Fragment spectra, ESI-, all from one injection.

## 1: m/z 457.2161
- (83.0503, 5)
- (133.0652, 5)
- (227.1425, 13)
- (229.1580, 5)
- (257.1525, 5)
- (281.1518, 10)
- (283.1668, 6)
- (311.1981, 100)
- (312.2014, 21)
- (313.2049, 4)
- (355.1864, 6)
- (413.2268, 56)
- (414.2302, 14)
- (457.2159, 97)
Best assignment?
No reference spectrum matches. Tentative formulas, best first: C21H33N2O9- (91% of fragment height). Mass differences fit CO2 to 413.2268. Retention time: 7.1 min. Energy setting: 15.

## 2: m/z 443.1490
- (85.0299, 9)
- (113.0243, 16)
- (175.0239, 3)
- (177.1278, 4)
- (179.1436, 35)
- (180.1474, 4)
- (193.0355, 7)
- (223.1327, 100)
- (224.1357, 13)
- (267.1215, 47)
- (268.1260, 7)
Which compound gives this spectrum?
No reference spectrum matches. Tentative formulas, best first: C19H27N2O8S- (94% of fragment height). Retention time: 7.1 min. Energy setting: 15.

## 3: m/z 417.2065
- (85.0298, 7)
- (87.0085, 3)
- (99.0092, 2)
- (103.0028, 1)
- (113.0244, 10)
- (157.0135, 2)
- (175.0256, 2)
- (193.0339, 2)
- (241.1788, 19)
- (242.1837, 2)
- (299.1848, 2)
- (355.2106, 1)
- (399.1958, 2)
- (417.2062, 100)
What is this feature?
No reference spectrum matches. No confident formula. Mass differences fit H2O to 399.1958. Retention time: 7.1 min. Energy setting: 15.

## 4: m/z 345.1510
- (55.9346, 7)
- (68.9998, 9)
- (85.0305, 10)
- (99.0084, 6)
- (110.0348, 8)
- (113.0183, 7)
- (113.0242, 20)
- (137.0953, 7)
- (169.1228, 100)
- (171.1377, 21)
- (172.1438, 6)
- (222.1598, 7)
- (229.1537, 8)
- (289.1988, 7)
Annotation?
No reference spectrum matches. No confident formula. Retention time: 7.1 min. Energy setting: 15.

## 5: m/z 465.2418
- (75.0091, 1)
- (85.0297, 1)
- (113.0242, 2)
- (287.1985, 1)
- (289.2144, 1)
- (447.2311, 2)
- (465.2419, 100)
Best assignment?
Tentative composition C25H35O8-. The selected precursor is its M+2 isotope peak. Retention time: 7.1 min. Energy setting: 15.

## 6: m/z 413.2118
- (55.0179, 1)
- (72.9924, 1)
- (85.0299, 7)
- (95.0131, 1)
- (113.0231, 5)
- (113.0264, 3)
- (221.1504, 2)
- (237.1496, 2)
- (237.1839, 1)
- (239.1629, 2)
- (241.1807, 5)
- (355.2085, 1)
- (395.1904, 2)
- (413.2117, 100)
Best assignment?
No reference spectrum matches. No confident formula. Retention time: 7.2 min. Energy setting: 15.

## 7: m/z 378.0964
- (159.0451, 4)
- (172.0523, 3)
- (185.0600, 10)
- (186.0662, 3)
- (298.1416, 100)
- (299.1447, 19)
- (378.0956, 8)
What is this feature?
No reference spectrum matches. Tentative formulas, best first: C13H20N3O8S- (81% of fragment height). Mass differences fit SO3 to 298.1416. Retention time: 7.2 min. Energy setting: 15.

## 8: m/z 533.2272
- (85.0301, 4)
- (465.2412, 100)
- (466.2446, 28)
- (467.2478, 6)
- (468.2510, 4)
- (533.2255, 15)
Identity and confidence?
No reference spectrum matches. Tentative formulas, best first: C22H37N4O9S- (83% of fragment height). Retention time: 7.2 min. Energy setting: 15.

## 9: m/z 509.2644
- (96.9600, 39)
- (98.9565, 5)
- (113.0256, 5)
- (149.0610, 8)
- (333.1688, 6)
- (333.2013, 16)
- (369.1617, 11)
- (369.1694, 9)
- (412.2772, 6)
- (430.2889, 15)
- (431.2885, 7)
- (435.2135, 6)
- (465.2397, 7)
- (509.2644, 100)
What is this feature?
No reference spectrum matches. No confident formula. Retention time: 7.2 min. Energy setting: 15.

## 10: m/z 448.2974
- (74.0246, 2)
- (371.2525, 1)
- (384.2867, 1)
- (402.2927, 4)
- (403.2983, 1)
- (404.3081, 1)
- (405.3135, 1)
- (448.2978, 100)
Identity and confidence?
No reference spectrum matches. No confident formula. Mass differences fit CO2 to 404.3081, CH2O2 to 402.2927. Retention time: 7.3 min. Energy setting: 15.

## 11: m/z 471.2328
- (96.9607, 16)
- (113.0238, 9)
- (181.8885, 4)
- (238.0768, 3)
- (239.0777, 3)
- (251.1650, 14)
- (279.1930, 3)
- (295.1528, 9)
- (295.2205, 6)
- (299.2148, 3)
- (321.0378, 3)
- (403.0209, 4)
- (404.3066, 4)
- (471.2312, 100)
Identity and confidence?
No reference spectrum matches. Tentative formulas, best first: C26H35N2O4S- (66% of fragment height). Retention time: 7.3 min. Energy setting: 15.

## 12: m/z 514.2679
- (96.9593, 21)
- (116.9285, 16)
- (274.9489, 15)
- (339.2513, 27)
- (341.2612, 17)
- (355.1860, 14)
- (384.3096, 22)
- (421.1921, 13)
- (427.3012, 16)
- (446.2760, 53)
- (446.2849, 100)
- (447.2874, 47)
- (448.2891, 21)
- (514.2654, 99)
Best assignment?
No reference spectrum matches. No confident formula. Retention time: 7.4 min. Energy setting: 15.

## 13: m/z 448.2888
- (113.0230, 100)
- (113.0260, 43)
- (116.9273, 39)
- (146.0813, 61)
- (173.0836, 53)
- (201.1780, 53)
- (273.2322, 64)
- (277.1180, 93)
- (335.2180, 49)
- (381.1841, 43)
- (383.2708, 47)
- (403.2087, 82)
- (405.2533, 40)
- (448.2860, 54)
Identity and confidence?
Tentative composition C26H40NO5-. The selected precursor is its M+2 isotope peak. Retention time: 7.4 min. Energy setting: 15.

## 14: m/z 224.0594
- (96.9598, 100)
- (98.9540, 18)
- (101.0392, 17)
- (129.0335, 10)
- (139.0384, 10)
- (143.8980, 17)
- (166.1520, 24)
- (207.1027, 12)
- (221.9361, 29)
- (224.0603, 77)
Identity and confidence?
Likely multiply charged ion. Another ion of the same compound would help confirm this. Retention time: 7.4 min. Energy setting: 15.

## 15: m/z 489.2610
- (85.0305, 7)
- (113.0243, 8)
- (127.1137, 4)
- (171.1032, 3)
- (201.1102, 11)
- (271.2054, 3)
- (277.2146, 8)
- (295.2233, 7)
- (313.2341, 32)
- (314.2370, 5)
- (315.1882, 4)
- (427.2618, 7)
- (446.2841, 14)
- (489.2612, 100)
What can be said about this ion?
Tentative composition C25H42ClO7-. Another ion of the same compound would help confirm this. Retention time: 7.4 min. Energy setting: 15.

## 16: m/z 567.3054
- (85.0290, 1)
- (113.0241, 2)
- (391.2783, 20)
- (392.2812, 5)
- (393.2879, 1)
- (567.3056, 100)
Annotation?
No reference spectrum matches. Tentative formulas, best first: C30H48O8P- (100% of fragment height). Retention time: 7.4 min. Energy setting: 15.

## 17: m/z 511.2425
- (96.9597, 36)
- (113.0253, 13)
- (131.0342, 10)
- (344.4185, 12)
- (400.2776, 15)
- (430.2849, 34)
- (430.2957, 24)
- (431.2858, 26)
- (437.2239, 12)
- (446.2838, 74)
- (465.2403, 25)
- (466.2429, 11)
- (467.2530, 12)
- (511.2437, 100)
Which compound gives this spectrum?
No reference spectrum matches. No confident formula. Mass differences fit CO2 to 467.2530, CH2O2 to 465.2403, SO3 to 431.2858. Retention time: 7.4 min. Energy setting: 15.

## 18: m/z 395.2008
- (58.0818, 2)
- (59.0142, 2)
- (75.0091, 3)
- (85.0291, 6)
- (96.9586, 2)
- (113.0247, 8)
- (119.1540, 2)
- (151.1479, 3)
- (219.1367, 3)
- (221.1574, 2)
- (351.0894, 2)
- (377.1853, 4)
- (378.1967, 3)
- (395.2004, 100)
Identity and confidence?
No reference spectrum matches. No confident formula. Retention time: 7.5 min. Energy setting: 15.

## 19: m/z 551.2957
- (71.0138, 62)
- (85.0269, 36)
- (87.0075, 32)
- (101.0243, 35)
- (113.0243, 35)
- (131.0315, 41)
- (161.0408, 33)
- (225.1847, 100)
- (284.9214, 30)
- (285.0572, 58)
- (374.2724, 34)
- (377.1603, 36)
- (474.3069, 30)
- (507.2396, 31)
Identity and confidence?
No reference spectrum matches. No confident formula. Retention time: 7.6 min. Energy setting: 15.

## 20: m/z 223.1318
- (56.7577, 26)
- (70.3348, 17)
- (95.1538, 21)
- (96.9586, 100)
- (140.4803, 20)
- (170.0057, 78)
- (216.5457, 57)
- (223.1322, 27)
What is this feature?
Ion formula C13H19O3-; adduct and structure open. This scan alone may not settle the call. Some main peaks are unassigned, so the spectrum may be mixed. Retention time: 7.8 min. Energy setting: 15.

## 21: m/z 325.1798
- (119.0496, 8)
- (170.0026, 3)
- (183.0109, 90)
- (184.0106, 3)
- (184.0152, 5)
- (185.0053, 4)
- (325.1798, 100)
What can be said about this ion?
Probably not a sample metabolite as such: iron adduct ion, FeC12H33N2O4-. Retention time: 7.8 min. Energy setting: 15.

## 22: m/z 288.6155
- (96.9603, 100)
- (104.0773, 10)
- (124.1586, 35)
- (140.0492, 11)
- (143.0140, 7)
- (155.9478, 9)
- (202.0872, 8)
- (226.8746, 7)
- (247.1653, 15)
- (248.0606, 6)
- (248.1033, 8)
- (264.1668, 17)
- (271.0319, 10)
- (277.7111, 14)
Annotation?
Likely multiply charged ion. Another ion of the same compound would help confirm this. Retention time: 7.8 min. Energy setting: 15.

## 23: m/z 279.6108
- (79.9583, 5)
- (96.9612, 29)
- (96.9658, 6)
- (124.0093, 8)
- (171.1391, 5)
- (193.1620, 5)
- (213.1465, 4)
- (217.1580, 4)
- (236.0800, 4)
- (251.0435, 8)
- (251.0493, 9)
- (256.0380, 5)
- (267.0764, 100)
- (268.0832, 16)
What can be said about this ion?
Likely multiply charged ion. Another ion of the same compound would help confirm this. Retention time: 7.9 min. Energy setting: 15.

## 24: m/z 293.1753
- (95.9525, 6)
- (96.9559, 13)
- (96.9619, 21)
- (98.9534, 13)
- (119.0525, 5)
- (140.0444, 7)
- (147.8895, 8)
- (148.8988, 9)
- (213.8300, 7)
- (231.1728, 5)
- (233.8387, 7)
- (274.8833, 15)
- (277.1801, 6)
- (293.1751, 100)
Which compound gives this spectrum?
Tentative composition C17H25O4-. This scan alone may not settle the call. Retention time: 7.9 min. Energy setting: 15.

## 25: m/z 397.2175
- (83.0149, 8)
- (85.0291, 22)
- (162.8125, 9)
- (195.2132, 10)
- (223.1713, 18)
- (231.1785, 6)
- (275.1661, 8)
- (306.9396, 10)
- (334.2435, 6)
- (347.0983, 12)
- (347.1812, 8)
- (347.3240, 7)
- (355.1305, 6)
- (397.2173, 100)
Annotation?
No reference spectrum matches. No confident formula. Retention time: 7.9 min. Energy setting: 15.

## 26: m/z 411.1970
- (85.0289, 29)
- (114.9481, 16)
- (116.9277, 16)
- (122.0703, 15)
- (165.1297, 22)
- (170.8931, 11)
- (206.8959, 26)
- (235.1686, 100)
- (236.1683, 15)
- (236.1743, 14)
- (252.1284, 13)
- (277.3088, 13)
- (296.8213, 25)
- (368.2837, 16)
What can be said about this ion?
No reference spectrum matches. Tentative formulas, best first: C16H31N2O10- (45% of fragment height). Retention time: 7.9 min. Energy setting: 15.

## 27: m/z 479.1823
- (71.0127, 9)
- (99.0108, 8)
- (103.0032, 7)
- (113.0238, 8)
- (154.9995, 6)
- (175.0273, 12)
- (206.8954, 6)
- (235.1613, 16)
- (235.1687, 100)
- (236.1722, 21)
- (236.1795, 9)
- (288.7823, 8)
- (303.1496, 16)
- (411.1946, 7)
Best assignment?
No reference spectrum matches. No confident formula. Mass differences fit C6H8O6 to 303.1496. Retention time: 8.0 min. Energy setting: 15.

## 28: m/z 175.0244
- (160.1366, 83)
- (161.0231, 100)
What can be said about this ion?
Tentative composition C6H7O6-. Possibly formed in the source. Some main peaks are unassigned, so the spectrum may be mixed. Retention time: 8.0 min. Energy setting: 15.

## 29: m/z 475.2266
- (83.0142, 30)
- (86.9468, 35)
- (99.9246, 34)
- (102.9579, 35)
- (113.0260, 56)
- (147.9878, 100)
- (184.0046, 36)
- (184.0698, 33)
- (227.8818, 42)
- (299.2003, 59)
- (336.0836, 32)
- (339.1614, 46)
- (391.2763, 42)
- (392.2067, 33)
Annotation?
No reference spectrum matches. No confident formula. Retention time: 8.1 min. Energy setting: 15.

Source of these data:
Mass spectrometer: Waters SYNAPT G2-S
